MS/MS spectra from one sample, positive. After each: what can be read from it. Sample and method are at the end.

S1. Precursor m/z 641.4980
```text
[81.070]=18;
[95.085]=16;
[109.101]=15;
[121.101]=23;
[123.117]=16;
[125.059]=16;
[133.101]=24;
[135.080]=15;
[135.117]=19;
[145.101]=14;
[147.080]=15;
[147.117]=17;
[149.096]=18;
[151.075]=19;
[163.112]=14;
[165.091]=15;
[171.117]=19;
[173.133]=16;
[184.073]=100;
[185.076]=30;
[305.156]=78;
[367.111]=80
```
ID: Low-mass fragments fit 171.117 C13H15+, 135.080 C9H11O+, 133.101 C10H13+, 125.059 C7H9O2+, 123.117 C9H15+, 121.101 C9H13+, 109.101 C8H13+, 95.085 C7H11+, 81.070 C6H9+. Retention time: 9.1 min.

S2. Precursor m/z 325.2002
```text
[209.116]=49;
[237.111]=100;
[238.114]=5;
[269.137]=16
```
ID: Ion C18H29O5+, likely [M+H]+ of C18H28O5; structure open. Confidence 0.82. Retention time: 9.1 min.
Fragment ions: 269.137: C14H21O5+ (loss of C4H8); 237.111: C13H17O4+ (loss of C5H12O); 209.116: C12H17O3+ (loss of C6H12O2)

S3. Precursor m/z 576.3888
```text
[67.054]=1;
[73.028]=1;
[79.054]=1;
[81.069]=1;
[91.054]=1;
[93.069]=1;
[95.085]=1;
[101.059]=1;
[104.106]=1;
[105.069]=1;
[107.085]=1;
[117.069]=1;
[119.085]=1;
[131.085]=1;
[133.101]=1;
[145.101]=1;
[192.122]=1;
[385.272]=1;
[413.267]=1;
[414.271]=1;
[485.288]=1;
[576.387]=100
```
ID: Ion formula probably C33H54NO7+. Confidence 0.70. Retention time: 9.1 min.
Fragment ions: 576.387: C33H54NO7+ (precursor); 413.267: C26H37O4+ (loss of C7H17NO3); 385.272: C25H37O3+ (loss of C8H17NO4); 192.122: C8H18NO4+; 145.101: C11H13+; 133.101: C10H13+; 131.085: C10H11+; 119.085: C9H11+; 117.069: C9H9+; 107.085: C8H11+; 105.069: C8H9+; 104.106: C5H14NO+; 101.059: C5H9O2+; 95.085: C7H11+; 93.069: C7H9+; 91.054: C7H7+; 81.069: C6H9+; 79.054: C6H7+; 73.028: C3H5O2+; 67.054: C5H7+

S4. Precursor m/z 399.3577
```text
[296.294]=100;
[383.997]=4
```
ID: Ion C23H47N2O3+, likely [M+H]+ of C23H46N2O3; structure open. Class: Carboxylic acids and derivatives. This scan alone may not settle the call. Confidence 0.83. Retention time: 9.2 min.
Possible structures for C23H46N2O3 [M+H]+ (probability): 32% pendecamaine, CCCCCCCCCCCCCCCC(=O)NCCC[N+](C)(C)CC(=O)[O-]; 68% not listed
Fragment ions: 296.294: C19H38NO+ (loss of C4H9NO2)

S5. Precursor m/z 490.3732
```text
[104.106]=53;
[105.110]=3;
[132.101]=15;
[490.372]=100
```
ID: [M+H]+ of C26H51NO7; probably LDGCC 16:0, CCCCCCCCCCCCCCCC(=O)OCC(O)COC(OCC[N+](C)(C)C)C(=O)[O-] or a near isomer. Confidence 0.84. Retention time: 9.2 min.
Possible structures for C26H51NO7 [M+H]+ (probability): 84% LDGCC 16:0, CCCCCCCCCCCCCCCC(=O)OCC(O)COC(OCC[N+](C)(C)C)C(=O)[O-]; 16% not listed
Fragment ions: 490.372: C26H52NO7+ (precursor); 132.101: C6H14NO2+; 104.106: C5H14NO+

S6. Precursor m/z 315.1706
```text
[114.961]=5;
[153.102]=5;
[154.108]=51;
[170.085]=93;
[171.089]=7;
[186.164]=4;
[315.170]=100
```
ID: Low-mass fragments fit 154.108 C6H12N5+, 153.102 C8H13N2O+. Retention time: 9.3 min.

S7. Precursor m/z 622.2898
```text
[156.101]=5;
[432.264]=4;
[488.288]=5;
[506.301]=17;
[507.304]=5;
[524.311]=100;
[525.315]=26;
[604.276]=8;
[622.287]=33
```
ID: Losses from the precursor: H3PO4 to 524.311. Low-mass fragments fit 156.101 C8H14NO2+. Candidate ion formulas, none certain: C33H46NNaO7P+ (score 0.27, explains 94%). Retention time: 9.3 min.

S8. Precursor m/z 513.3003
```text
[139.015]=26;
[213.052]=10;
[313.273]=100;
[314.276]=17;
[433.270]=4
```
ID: Candidate ion formulas, none certain: C29H46NaO4S+ (score 0.09, explains 89%). Retention time: 9.3 min.

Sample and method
Source given for the study: environmental samples
Acquired on: LTQ Orbitrap Elite
Study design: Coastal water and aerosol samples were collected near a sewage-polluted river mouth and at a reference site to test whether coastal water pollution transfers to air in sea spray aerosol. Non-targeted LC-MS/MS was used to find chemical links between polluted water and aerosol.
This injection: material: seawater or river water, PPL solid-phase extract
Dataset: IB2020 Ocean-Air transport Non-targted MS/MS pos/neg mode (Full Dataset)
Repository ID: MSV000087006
